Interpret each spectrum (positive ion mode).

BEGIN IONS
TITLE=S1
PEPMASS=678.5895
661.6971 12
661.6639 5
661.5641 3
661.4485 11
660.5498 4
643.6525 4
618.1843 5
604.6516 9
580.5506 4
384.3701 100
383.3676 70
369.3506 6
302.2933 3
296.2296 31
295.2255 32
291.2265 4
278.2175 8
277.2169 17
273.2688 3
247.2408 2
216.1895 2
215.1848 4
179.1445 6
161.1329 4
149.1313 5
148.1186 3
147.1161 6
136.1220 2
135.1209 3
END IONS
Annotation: Best ion formula, uncertain: C46H77O3+. The selected precursor is its M+1 isotope peak. RT 9.6 min.

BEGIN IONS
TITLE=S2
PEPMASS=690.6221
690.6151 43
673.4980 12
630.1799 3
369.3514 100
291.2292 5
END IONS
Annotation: Tentatively the lipid CE 20:4 (C47H76O2, [M+NH4]+). RT 13.8 min.
Annotated peaks: 690.6151: precursor | 369.3514: C27H45+

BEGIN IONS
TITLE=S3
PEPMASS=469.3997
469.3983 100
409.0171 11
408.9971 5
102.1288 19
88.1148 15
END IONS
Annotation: Best ion formula, uncertain: C27H53N2O4+. RT 17.1 min.

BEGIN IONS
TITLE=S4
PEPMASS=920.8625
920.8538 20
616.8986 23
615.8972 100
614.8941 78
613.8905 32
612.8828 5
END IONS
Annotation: Best ion formula, uncertain: C58H114NO6+. A better scan would help confirm this. Some main peaks are unassigned, so the spectrum may be mixed. RT 10.5 min.

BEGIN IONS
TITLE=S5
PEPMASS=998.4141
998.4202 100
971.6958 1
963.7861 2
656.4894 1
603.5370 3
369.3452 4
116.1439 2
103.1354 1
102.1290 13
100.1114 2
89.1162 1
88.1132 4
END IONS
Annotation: By mass alone: 116.1439 C7H18N+, 102.1290 C6H16N+, 100.1114 C6H14N+, 88.1132 C5H14N+. RT 10.5 min.

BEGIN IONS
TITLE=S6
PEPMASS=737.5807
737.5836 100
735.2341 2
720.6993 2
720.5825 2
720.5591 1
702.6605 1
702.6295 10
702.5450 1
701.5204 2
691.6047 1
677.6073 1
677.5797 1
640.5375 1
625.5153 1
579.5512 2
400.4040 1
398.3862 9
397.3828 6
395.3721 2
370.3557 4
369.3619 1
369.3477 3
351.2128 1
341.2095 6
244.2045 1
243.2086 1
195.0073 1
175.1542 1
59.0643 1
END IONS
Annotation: Best ion formula, uncertain: C39H82N2O8P+. Another ion of the same compound would help confirm this. RT 9.7 min.
Annotated peaks: 737.5836: precursor | 720.5591: C39H79NO8P+ loss of NH3 | 702.5450: C39H77NO7P+ loss of H2O + NH3 | 397.3828: C29H49+ | 369.3477: C22H45N2O2+ | 243.2086: C13H27N2O2+

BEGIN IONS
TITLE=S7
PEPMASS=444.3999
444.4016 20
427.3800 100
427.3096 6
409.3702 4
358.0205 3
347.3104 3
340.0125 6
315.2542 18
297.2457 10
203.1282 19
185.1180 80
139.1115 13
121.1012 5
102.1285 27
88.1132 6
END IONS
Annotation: By mass alone: 121.1012 C9H13+, 102.1285 C6H16N+, 88.1132 C5H14N+. RT 13.9 min.

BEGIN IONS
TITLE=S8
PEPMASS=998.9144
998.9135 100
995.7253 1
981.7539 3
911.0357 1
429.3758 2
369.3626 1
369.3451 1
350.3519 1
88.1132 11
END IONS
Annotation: Best ion formula, uncertain: C64H120NO6+. A better scan would help confirm this. RT 10.8 min.
Annotated peaks: 998.9135: precursor | 429.3758: C29H49O2+

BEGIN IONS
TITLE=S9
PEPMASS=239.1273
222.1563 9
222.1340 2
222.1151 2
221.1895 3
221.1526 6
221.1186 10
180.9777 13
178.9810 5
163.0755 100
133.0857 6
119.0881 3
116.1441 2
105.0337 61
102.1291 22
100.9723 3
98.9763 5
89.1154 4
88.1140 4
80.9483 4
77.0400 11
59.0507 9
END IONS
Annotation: Best ion formula, uncertain: C13H19O4+. This spectrum alone may not be enough to confirm it. RT 13.4 min.
Annotated peaks: 221.1186: C13H17O3+ loss of H2O | 163.0755: C10H11O2+ loss of C3H8O2 | 133.0857: C6H13O3+ | 105.0337: C7H5O+

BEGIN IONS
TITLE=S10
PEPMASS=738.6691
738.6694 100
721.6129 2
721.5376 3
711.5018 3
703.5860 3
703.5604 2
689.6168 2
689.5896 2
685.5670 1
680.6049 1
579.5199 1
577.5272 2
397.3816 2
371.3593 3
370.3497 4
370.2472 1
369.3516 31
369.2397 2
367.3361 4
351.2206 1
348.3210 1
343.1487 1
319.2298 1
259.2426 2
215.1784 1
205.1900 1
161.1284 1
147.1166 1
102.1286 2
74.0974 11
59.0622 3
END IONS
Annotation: By mass alone: 102.1286 C6H16N+, 74.0974 C4H12N+. RT 9.4 min.

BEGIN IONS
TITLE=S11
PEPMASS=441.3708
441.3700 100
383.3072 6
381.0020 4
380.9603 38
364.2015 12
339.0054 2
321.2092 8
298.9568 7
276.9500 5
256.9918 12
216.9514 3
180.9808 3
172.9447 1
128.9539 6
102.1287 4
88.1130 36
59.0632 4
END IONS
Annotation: By mass alone: 102.1287 C6H16N+, 88.1130 C5H14N+. RT 17.3 min.

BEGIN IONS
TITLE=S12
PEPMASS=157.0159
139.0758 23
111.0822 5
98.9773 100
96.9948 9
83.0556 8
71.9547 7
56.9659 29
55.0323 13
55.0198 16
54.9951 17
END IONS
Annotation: Likely inorganic or metal-containing ion. RT 18.2 min.

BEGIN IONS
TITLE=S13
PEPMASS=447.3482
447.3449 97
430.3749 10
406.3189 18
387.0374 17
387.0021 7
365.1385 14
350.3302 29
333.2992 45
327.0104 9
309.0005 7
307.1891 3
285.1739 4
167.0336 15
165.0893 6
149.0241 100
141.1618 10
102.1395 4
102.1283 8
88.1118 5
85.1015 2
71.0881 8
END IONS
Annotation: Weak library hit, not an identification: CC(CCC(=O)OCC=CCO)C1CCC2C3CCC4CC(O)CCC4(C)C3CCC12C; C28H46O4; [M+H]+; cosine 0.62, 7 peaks. By mass alone: 102.1283 C6H16N+. RT 13.1 min.

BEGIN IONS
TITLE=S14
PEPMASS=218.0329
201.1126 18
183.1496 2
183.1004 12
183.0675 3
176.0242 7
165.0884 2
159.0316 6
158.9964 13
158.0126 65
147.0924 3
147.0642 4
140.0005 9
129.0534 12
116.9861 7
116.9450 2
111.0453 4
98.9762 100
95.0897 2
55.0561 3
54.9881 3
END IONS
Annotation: Probably not a sample metabolite as such: calcium adduct ion, CaC6H12NO5+. RT 11.7 min.

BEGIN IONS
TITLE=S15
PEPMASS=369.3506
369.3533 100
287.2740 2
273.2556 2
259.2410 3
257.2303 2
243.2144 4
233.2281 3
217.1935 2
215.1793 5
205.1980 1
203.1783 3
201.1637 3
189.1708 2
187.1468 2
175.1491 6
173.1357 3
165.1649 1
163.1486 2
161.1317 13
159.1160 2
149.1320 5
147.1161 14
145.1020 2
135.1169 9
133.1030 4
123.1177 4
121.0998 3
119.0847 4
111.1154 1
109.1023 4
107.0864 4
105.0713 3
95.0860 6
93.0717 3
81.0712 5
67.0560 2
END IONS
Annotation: The ion is C27H45+. A better scan would help confirm this. RT 10.4 min.

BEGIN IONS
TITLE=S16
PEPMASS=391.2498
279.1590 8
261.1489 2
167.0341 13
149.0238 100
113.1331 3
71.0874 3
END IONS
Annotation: Ranked ion formulas (unconfirmed): C23H35O5+ (score 0.24, explains 87%). RT 13.5 min.

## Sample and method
Method: reversed phase LC-QTOF
Run type: pooled QC
Study: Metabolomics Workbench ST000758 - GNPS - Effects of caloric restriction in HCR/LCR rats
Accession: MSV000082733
